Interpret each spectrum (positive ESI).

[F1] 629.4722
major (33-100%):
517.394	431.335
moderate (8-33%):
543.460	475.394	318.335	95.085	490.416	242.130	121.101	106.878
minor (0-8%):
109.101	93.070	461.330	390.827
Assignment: By mass alone: 121.101 C9H13+, 109.101 C8H13+, 95.085 C7H11+, 93.070 C7H9+. Elutes at 38.5 min.

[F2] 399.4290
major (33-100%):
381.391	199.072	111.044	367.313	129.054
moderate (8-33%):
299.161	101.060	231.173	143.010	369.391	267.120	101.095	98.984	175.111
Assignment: By mass alone: 129.054 C6H9O3+, 111.044 C6H7O2+, 101.060 C5H9O2+. Elutes at 38.5 min.

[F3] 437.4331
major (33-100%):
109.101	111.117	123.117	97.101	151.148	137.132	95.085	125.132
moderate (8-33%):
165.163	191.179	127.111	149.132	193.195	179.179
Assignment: Likely formula C29H56O2 ([M+H]+, ion C29H57O2+). Confidence 0.86. Elutes at 38.6 min.
Annotated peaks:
- 95.085 C7H11+
- 97.101 C7H13+
- 109.101 C8H13+
- 111.117 C8H15+
- 123.117 C9H15+
- 125.132 C9H17+
- 127.111 C8H15O+
- 137.132 C10H17+
- 149.132 C11H17+
- 151.148 C11H19+
- 165.163 C12H21+
- 179.179 C13H23+
- 191.179 C14H23+
- 193.195 C14H25+

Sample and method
Sample origin: Homo sapiens
Mass spectrometer: LTQ Orbitrap Velos
Sample metadata: method: lipidomics LC-MS/MS, HSST3 column, positive mode; material: primary lung fibroblasts; treatment: icMERS-CoV infection; time: 0 h
Title: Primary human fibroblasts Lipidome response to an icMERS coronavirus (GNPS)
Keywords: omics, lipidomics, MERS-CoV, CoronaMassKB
